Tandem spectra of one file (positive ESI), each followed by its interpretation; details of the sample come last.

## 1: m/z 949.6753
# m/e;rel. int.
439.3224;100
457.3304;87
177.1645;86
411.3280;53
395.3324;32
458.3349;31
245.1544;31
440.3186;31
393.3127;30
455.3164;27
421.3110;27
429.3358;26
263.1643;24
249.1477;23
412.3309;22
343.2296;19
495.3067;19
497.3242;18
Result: No formula scored well. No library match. Retention time: 340 s.

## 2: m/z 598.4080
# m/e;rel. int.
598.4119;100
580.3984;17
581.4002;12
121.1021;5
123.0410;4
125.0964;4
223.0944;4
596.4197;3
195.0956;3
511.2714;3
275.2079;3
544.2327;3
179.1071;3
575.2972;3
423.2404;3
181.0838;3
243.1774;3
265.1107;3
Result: Ion formula probably C36H56NO6+. This scan alone may not settle the call. Retention time: 360 s.

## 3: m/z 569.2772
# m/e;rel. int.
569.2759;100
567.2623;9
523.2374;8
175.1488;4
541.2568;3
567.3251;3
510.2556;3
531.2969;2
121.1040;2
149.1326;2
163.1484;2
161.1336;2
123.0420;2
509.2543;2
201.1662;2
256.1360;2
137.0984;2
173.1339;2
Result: Neutral losses: C2H6O to 523.2374, C2H4O2 to 509.2543. Low-mass fragments fit 173.1339 C13H17+, 161.1336 C12H17+. No formula scored well. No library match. Retention time: 355 s.

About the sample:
Organism: Ceratotherium simum simum
Mass spectrometer: maXis
Preparation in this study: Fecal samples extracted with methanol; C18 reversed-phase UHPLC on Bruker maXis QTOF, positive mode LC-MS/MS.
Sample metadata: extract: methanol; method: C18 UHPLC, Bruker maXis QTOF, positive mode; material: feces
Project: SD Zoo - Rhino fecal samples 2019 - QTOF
